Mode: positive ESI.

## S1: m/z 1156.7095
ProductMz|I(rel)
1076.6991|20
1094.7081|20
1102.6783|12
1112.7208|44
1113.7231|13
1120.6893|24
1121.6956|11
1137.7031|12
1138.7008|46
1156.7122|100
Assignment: Neutral losses: H2O to 1138.7008, 2 H2O to 1120.6893, CO2 to 1112.7208, 3 H2O to 1102.6783. Eluted at 5.6 min.

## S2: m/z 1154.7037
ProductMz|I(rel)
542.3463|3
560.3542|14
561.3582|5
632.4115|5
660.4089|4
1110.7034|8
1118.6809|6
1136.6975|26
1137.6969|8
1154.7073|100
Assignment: Ion formula probably C63H100N3O16+. Eluted at 5.5 min.

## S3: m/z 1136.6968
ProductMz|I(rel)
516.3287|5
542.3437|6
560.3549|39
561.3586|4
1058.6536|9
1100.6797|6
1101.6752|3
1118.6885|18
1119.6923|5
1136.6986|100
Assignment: Neutral losses: H2O to 1118.6885, 2 H2O to 1100.6797, C6H6 to 1058.6536. Eluted at 5.5 min.

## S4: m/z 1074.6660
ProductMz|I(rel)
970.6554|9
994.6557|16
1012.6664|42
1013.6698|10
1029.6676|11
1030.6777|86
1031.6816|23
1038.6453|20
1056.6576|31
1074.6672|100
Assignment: Ion formula probably C54H96N3O18+. (p = 0.61). Eluted at 5.6 min.
Fragment ions: 970.6554 C51H92N3O14+ (loss of C3H4O4) | 994.6557 C53H92N3O14+ (loss of CH4O4) | 1012.6664 C53H94N3O15+ (loss of CH2O3) | 1029.6676 C53H95N3O16+• | 1030.6777 C53H96N3O16+ (loss of CO2) | 1038.6453 C54H92N3O16+ (loss of 2 H2O) | 1056.6576 C54H94N3O17+ (loss of H2O) | 1074.6672 precursor

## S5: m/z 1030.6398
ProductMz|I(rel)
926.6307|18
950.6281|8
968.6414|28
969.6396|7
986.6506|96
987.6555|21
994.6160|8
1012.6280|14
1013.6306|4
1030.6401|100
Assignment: Neutral losses: H2O to 1012.6280, CO2 to 986.6506. Eluted at 5.3 min.

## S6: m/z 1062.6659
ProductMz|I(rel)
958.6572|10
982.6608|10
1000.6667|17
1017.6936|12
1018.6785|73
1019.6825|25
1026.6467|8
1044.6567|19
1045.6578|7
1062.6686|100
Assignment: Ion formula probably C53H96N3O18+. This ion alone may not settle the call. (p = 0.85). Eluted at 5.3 min.
Fragment ions: 958.6572 C50H92N3O14+ (loss of C3H4O4) | 982.6608 C52H92N3O14+ (loss of CH4O4) | 1000.6667 C52H94N3O15+ (loss of CH2O3) | 1018.6785 C52H96N3O16+ (loss of CO2) | 1026.6467 C53H92N3O16+ (loss of 2 H2O) | 1044.6567 C53H94N3O17+ (loss of H2O) | 1062.6686 precursor

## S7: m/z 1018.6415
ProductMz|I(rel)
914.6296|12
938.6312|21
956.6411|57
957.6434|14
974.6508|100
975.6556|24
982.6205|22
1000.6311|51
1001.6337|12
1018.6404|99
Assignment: Neutral losses: H2O to 1000.6311, 2 H2O to 982.6205, CO2 to 974.6508. Eluted at 5.6 min.

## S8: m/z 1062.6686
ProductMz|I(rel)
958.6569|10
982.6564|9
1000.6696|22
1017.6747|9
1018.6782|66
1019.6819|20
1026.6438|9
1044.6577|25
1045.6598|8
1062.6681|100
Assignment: Ion formula probably C53H96N3O18+. This ion alone may not settle the call. (p = 0.85). Eluted at 5.4 min.
Fragment ions: 958.6569 C50H92N3O14+ (loss of C3H4O4) | 982.6564 C52H92N3O14+ (loss of CH4O4) | 1000.6696 C52H94N3O15+ (loss of CH2O3) | 1017.6747 C52H95N3O16+• | 1018.6782 C52H96N3O16+ (loss of CO2) | 1026.6438 C53H92N3O16+ (loss of 2 H2O) | 1044.6577 C53H94N3O17+ (loss of H2O) | 1062.6681 precursor

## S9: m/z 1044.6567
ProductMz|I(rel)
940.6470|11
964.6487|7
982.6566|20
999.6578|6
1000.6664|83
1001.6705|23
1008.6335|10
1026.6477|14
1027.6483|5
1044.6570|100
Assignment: Tentatively Neocopiamycin A, CC(CCCC=CCCCNC(=N)N)CC(C)C1OC(=O)C=CC(C)C(O)CC(O)C(C)C(O)CCC(C)C(O)CC2(O)OC(CC(OC(=O)CC(=O)O)CC(O)CC(O)C(C)C(O)C=CC1C)CC(O)C2O or a related isomer (C53H93N3O17, [M+H]+). Likely class: Macrolides and analogues. (p = 0.53). Eluted at 5.3 min.
Fragment ions: 940.6470 C50H90N3O13+ (loss of C3H4O4) | 964.6487 C52H90N3O13+ (loss of CH4O4) | 982.6566 C52H92N3O14+ (loss of CH2O3) | 1000.6664 C52H94N3O15+ (loss of CO2) | 1008.6335 C53H90N3O15+ (loss of 2 H2O) | 1026.6477 C53H92N3O16+ (loss of H2O) | 1044.6570 precursor
Candidates for C53H93N3O17 [M+H]+, with the chance of each: Neocopiamycin A, CC(CCCC=CCCCNC(=N)N)CC(C)C1OC(=O)C=CC(C)C(O)CC(O)C(C)C(O)CCC(C)C(O)CC2(O)OC(CC(OC(=O)CC(=O)O)CC(O)CC(O)C(C)C(O)C=CC1C)CC(O)C2O (0.45) | CNC(=N)NCCCC=CCCCC(C)CC(C)C1CC=CC(O)C(C)C(O)CC(O)CC(OC(=O)CC(=O)O)CC2CC(O)C(O)C(O)(CC(O)C(C)CCC(O)C(C)C(O)CC(O)C(C)C=CC(=O)O1)O2 (in silico) (0.03) | none of these (0.52)

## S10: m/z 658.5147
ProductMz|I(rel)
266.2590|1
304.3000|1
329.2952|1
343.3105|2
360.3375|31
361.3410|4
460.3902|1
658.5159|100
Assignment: Ion formula probably C39H68N3O5+. (p = 0.51). Eluted at 5.6 min.
Fragment ions: 343.3105 C23H39N2+ | 360.3375 C23H42N3+ | 658.5159 precursor

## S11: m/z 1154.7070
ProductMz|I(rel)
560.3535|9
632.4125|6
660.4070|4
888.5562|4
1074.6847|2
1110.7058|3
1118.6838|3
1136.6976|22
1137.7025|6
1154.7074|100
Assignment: Ion formula probably C63H100N3O16+. (p = 0.54). Eluted at 5.5 min.
Fragment ions: 888.5562 C48H78N3O12+ | 1118.6838 C63H96N3O14+ (loss of 2 H2O) | 1136.6976 C63H98N3O15+ (loss of H2O) | 1154.7074 precursor

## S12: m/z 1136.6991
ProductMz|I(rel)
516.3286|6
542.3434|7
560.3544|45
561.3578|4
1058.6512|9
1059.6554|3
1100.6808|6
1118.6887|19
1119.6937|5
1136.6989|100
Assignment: Ion formula probably C63H98N3O15+. This ion alone may not settle the call. Eluted at 5.4 min.

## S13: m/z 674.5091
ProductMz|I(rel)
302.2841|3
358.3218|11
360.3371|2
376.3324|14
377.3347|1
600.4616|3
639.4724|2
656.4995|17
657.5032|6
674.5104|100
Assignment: Ion C39H68N3O6+, likely [M+H]+ of C39H67N3O6; structure open. (p = 0.71). Eluted at 5.5 min.
Fragment ions: 302.2841 C21H36N+ | 358.3218 C23H40N3+ | 360.3371 C23H42N3+ | 376.3324 C23H42N3O+ | 600.4616 C37H62NO5+ (loss of C2H6N2O) | 639.4724 C39H63N2O5+ (loss of H2O + NH3) | 656.4995 C39H66N3O5+ (loss of H2O) | 674.5104 precursor
Candidates for C39H67N3O6 [M+H]+, with the chance of each: CCC1C=CCCC2(CC3CCC4C(C(=O)OCCCCCCCCCCCCCCCC(=O)OC)C5(CCCC(C)O5)NC(N2)N34)O1 (0.11) | C=C(C=CC=C(CO)C1CCC2(C(CCCO)C(=C(C)C=O)CCC2(O)CCNC)C1O)CCC=C(C)CNC(CCNC)CCOC (0.04) | CCC1C=CCCC2(CC3CCC4C(C(=O)OCCCCCCCCCCCCCCCC(O)C[O-])C5(CCCC(C)O5)NC(=[N+]34)N2)O1 (in silico) (0.03) | none of these (0.82)

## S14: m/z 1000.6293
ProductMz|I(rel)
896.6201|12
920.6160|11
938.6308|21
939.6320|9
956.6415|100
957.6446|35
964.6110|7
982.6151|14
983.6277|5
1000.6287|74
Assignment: Neutral losses: H2O to 982.6151, CO2 to 956.6415. Eluted at 5.5 min.

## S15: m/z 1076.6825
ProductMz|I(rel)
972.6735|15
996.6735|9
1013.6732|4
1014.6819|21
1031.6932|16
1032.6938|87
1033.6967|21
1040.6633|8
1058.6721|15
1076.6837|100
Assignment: Ion formula probably C54H98N3O18+. (p = 0.61). Eluted at 5.3 min.
Fragment ions: 972.6735 C51H94N3O14+ (loss of C3H4O4) | 996.6735 C53H94N3O14+ (loss of CH4O4) | 1014.6819 C53H96N3O15+ (loss of CH2O3) | 1032.6938 C53H98N3O16+ (loss of CO2) | 1040.6633 C54H94N3O16+ (loss of 2 H2O) | 1058.6721 C54H96N3O17+ (loss of H2O) | 1076.6837 precursor

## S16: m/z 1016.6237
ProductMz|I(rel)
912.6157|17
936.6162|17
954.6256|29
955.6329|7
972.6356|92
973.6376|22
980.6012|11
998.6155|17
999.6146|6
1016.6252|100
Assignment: Ion C51H90N3O17+, likely [M+H]+ of C51H89N3O17; structure open. Likely class: Macrolides and analogues. (p = 0.80). Eluted at 5.3 min.
Fragment ions: 912.6157 C48H86N3O13+ (loss of C3H4O4) | 936.6162 C50H86N3O13+ (loss of CH4O4) | 954.6256 C50H88N3O14+ (loss of CH2O3) | 972.6356 C50H90N3O15+ (loss of CO2) | 980.6012 C51H86N3O15+ (loss of 2 H2O) | 998.6155 C51H88N3O16+ (loss of H2O) | 1016.6252 precursor

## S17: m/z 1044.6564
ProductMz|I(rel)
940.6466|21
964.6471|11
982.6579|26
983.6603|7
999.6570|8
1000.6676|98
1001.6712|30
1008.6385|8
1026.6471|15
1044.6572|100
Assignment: Tentatively Neocopiamycin A, CC(CCCC=CCCCNC(=N)N)CC(C)C1OC(=O)C=CC(C)C(O)CC(O)C(C)C(O)CCC(C)C(O)CC2(O)OC(CC(OC(=O)CC(=O)O)CC(O)CC(O)C(C)C(O)C=CC1C)CC(O)C2O or a related isomer (C53H93N3O17, [M+H]+). Likely class: Macrolides and analogues. (p = 0.53). Eluted at 5.4 min.
Fragment ions: 940.6466 C50H90N3O13+ (loss of C3H4O4) | 964.6471 C52H90N3O13+ (loss of CH4O4) | 982.6579 C52H92N3O14+ (loss of CH2O3) | 1000.6676 C52H94N3O15+ (loss of CO2) | 1008.6385 C53H90N3O15+ (loss of 2 H2O) | 1026.6471 C53H92N3O16+ (loss of H2O) | 1044.6572 precursor
Candidates for C53H93N3O17 [M+H]+, with the chance of each: Neocopiamycin A, CC(CCCC=CCCCNC(=N)N)CC(C)C1OC(=O)C=CC(C)C(O)CC(O)C(C)C(O)CCC(C)C(O)CC2(O)OC(CC(OC(=O)CC(=O)O)CC(O)CC(O)C(C)C(O)C=CC1C)CC(O)C2O (0.45) | CNC(=N)NCCCC=CCCCC(C)CC(C)C1CC=CC(O)C(C)C(O)CC(O)CC(OC(=O)CC(=O)O)CC2CC(O)C(O)C(O)(CC(O)C(C)CCC(O)C(C)C(O)CC(O)C(C)C=CC(=O)O1)O2 (in silico) (0.03) | none of these (0.52)

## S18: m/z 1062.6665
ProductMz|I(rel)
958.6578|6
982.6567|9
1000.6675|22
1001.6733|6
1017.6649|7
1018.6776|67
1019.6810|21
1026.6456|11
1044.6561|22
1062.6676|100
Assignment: Ion formula probably C53H96N3O18+. This ion alone may not settle the call. (p = 0.83). Eluted at 5.4 min.
Fragment ions: 958.6578 C50H92N3O14+ (loss of C3H4O4) | 982.6567 C52H92N3O14+ (loss of CH4O4) | 1000.6675 C52H94N3O15+ (loss of CH2O3) | 1018.6776 C52H96N3O16+ (loss of CO2) | 1026.6456 C53H92N3O16+ (loss of 2 H2O) | 1044.6561 C53H94N3O17+ (loss of H2O) | 1062.6676 precursor

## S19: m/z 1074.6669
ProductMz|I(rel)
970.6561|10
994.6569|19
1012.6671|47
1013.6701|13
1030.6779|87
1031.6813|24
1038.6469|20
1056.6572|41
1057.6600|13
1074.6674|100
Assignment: Ion formula probably C54H96N3O18+. (p = 0.61). Eluted at 5.5 min.
Fragment ions: 970.6561 C51H92N3O14+ (loss of C3H4O4) | 994.6569 C53H92N3O14+ (loss of CH4O4) | 1012.6671 C53H94N3O15+ (loss of CH2O3) | 1030.6779 C53H96N3O16+ (loss of CO2) | 1038.6469 C54H92N3O16+ (loss of 2 H2O) | 1056.6572 C54H94N3O17+ (loss of H2O) | 1074.6674 precursor

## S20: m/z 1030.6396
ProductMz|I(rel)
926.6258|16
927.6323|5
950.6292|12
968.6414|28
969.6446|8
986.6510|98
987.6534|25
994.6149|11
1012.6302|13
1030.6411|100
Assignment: Neutral losses: H2O to 1012.6302, 2 H2O to 994.6149, CO2 to 986.6510. Eluted at 5.4 min.

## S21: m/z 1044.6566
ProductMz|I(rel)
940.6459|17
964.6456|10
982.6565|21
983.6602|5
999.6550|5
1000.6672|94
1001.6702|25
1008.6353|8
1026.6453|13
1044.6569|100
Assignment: Tentatively Neocopiamycin A, CC(CCCC=CCCCNC(=N)N)CC(C)C1OC(=O)C=CC(C)C(O)CC(O)C(C)C(O)CCC(C)C(O)CC2(O)OC(CC(OC(=O)CC(=O)O)CC(O)CC(O)C(C)C(O)C=CC1C)CC(O)C2O or a related isomer (C53H93N3O17, [M+H]+). Likely class: Macrolides and analogues. (p = 0.53). Eluted at 5.5 min.
Fragment ions: 940.6459 C50H90N3O13+ (loss of C3H4O4) | 964.6456 C52H90N3O13+ (loss of CH4O4) | 982.6565 C52H92N3O14+ (loss of CH2O3) | 1000.6672 C52H94N3O15+ (loss of CO2) | 1008.6353 C53H90N3O15+ (loss of 2 H2O) | 1026.6453 C53H92N3O16+ (loss of H2O) | 1044.6569 precursor
Candidates for C53H93N3O17 [M+H]+, with the chance of each: Neocopiamycin A, CC(CCCC=CCCCNC(=N)N)CC(C)C1OC(=O)C=CC(C)C(O)CC(O)C(C)C(O)CCC(C)C(O)CC2(O)OC(CC(OC(=O)CC(=O)O)CC(O)CC(O)C(C)C(O)C=CC1C)CC(O)C2O (0.45) | CNC(=N)NCCCC=CCCCC(C)CC(C)C1CC=CC(O)C(C)C(O)CC(O)CC(OC(=O)CC(=O)O)CC2CC(O)C(O)C(O)(CC(O)C(C)CCC(O)C(C)C(O)CC(O)C(C)C=CC(=O)O1)O2 (in silico) (0.03) | none of these (0.52)

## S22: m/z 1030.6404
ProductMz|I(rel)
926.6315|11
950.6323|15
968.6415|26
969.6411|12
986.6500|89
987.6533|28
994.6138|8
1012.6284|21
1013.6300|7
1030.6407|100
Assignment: Neutral losses: H2O to 1012.6284, CO2 to 986.6500. Eluted at 5.5 min.

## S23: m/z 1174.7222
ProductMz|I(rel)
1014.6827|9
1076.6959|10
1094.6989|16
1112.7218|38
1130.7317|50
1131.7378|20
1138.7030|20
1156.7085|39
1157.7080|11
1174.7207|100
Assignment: Neutral losses: H2O to 1156.7085, 2 H2O to 1138.7030, CO2 to 1130.7317. Eluted at 5.5 min.

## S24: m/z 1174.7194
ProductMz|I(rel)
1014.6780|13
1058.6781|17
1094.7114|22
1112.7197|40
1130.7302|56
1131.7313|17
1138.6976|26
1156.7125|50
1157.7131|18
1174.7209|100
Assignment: Neutral losses: H2O to 1156.7125, 2 H2O to 1138.6976, CO2 to 1130.7302. Eluted at 5.5 min.

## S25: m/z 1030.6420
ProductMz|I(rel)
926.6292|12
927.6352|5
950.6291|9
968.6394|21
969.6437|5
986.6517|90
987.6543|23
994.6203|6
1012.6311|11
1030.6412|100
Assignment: Neutral losses: H2O to 1012.6311, CO2 to 986.6517. Eluted at 5.3 min.

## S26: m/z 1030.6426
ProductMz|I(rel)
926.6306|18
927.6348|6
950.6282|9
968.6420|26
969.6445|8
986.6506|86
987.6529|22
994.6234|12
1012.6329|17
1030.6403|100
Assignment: Neutral losses: H2O to 1012.6329, 2 H2O to 994.6234, CO2 to 986.6506. Eluted at 5.5 min.

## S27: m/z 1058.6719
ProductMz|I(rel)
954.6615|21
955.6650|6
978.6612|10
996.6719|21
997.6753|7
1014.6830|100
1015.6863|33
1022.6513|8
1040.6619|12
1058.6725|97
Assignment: [M+H]+ of C54H95N3O17; probably Niphithricin A, Copiamycin, CNC(=N)NCCCC=CCCCC(C)CC(C)C1OC(=O)C=CC(C)C(O)CC(O)C(C)C(O)CCC(C)C(O)CC2(O)OC(CC(OC(=O)CC(=O)O)CC(O)CC(O)C(C)C(O)C=CC1C)CC(O)C2O or a near isomer. Likely class: Macrolides and analogues. (p = 0.77). Eluted at 5.6 min.
Fragment ions: 954.6615 C51H92N3O13+ (loss of C3H4O4) | 978.6612 C53H92N3O13+ (loss of CH4O4) | 996.6719 C53H94N3O14+ (loss of CH2O3) | 1014.6830 C53H96N3O15+ (loss of CO2) | 1022.6513 C54H92N3O15+ (loss of 2 H2O) | 1040.6619 C54H94N3O16+ (loss of H2O) | 1058.6725 precursor
Candidates for C54H95N3O17 [M+H]+, with the chance of each: Niphithricin A, Copiamycin, CNC(=N)NCCCC=CCCCC(C)CC(C)C1OC(=O)C=CC(C)C(O)CC(O)C(C)C(O)CCC(C)C(O)CC2(O)OC(CC(OC(=O)CC(=O)O)CC(O)CC(O)C(C)C(O)C=CC1C)CC(O)C2O (0.36) | none of these (0.64)

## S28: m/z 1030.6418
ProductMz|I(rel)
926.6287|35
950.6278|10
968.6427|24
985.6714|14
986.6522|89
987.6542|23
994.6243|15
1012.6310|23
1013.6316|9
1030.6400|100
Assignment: Neutral losses: H2O to 1012.6310, 2 H2O to 994.6243, CO2 to 986.6522. Eluted at 5.6 min.

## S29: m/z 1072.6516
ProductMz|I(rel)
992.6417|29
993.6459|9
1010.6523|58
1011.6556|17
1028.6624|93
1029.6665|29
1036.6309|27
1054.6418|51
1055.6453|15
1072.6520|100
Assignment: Neutral losses: H2O to 1054.6418, 2 H2O to 1036.6309, CO2 to 1028.6624. Eluted at 5.3 min.

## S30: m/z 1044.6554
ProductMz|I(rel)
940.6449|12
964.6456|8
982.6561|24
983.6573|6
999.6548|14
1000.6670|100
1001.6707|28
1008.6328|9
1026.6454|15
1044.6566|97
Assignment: Tentatively Neocopiamycin A, CC(CCCC=CCCCNC(=N)N)CC(C)C1OC(=O)C=CC(C)C(O)CC(O)C(C)C(O)CCC(C)C(O)CC2(O)OC(CC(OC(=O)CC(=O)O)CC(O)CC(O)C(C)C(O)C=CC1C)CC(O)C2O or a related isomer (C53H93N3O17, [M+H]+). Likely class: Macrolides and analogues. (p = 0.53). Eluted at 5.5 min.
Fragment ions: 940.6449 C50H90N3O13+ (loss of C3H4O4) | 964.6456 C52H90N3O13+ (loss of CH4O4) | 982.6561 C52H92N3O14+ (loss of CH2O3) | 999.6548 C52H93N3O15+• | 1000.6670 C52H94N3O15+ (loss of CO2) | 1008.6328 C53H90N3O15+ (loss of 2 H2O) | 1026.6454 C53H92N3O16+ (loss of H2O) | 1044.6566 precursor
Candidates for C53H93N3O17 [M+H]+, with the chance of each: Neocopiamycin A, CC(CCCC=CCCCNC(=N)N)CC(C)C1OC(=O)C=CC(C)C(O)CC(O)C(C)C(O)CCC(C)C(O)CC2(O)OC(CC(OC(=O)CC(=O)O)CC(O)CC(O)C(C)C(O)C=CC1C)CC(O)C2O (0.45) | CNC(=N)NCCCC=CCCCC(C)CC(C)C1CC=CC(O)C(C)C(O)CC(O)CC(OC(=O)CC(=O)O)CC2CC(O)C(O)C(O)(CC(O)C(C)CCC(O)C(C)C(O)CC(O)C(C)C=CC(=O)O1)O2 (in silico) (0.03) | none of these (0.52)

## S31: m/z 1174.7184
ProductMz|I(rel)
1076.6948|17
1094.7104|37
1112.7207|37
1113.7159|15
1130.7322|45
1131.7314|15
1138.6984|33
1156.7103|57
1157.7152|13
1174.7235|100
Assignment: Neutral losses: H2O to 1156.7103, 2 H2O to 1138.6984, CO2 to 1130.7322. Eluted at 5.5 min.

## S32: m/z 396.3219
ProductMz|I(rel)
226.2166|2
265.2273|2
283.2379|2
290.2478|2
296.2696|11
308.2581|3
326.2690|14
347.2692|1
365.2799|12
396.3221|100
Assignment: Ion C22H42N3O3+, likely [M+H]+ of C22H41N3O3; structure open. (p = 0.75). Eluted at 5.4 min.
Fragment ions: 226.2166 C14H28NO+ (loss of C8H14N2O2) | 265.2273 C16H29N2O+ (loss of C6H13NO2) | 283.2379 C16H31N2O2+ (loss of C6H11NO) | 290.2478 C19H32NO+ (loss of C3H10N2O2) | 296.2696 C17H34N3O+ (loss of C5H8O2) | 308.2581 C19H34NO2+ (loss of C3H8N2O) | 326.2690 C19H36NO3+ (loss of C3H6N2) | 347.2692 C21H35N2O2+ (loss of CH7NO) | 365.2799 C21H37N2O3+ (loss of CH5N) | 396.3221 precursor

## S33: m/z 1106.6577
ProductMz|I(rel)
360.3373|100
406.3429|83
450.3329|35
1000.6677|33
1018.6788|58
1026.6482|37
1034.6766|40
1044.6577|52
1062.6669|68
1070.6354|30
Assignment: Neutral losses: 2 H2O to 1070.6354, CO2 to 1062.6669. Eluted at 5.4 min.

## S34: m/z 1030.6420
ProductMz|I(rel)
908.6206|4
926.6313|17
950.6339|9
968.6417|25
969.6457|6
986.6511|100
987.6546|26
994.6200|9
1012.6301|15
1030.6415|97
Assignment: Neutral losses: H2O to 1012.6301, CO2 to 986.6511. Eluted at 5.4 min.

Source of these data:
Sample origin: Streptomyces sp.
Mass spectrometer: Q Exactive
Material: culture extract
Time: 14 days
Extract: methanol
Method: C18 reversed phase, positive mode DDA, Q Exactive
Medium: ISP-2 agar
Project: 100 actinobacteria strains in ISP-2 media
